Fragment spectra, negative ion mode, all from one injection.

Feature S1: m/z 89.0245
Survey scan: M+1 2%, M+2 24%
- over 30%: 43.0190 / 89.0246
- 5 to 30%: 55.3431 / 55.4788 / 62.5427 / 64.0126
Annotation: Ion formula C3H5O3-; adduct and structure open. Confidence 1.00. RT = 1071 s Energy setting: 77.
Assigned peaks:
43.0190 C2H3O- (CH2O2 lost)
89.0246 C3H5O3- (precursor)

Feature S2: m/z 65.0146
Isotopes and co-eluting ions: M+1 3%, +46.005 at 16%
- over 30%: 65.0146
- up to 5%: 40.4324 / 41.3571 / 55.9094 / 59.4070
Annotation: Ion formula C3HN2-; adduct and structure open. A better scan would help confirm this. RT = 1072 s Energy setting: 77.

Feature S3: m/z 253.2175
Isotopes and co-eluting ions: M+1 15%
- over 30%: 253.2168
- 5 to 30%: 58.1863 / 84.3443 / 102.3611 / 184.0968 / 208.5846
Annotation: Ion formula C16H29O2-; adduct and structure open. A better scan would help confirm this. RT = 1072 s Energy setting: 77.

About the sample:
Sample origin: Escherichia coli
Mass spectrometer: Thermo Orbitrap Exploris 240
Dose: 4x MIC
Strain: clinical isolate
Time: 0 h
Material: bacterial cell pellet
Title: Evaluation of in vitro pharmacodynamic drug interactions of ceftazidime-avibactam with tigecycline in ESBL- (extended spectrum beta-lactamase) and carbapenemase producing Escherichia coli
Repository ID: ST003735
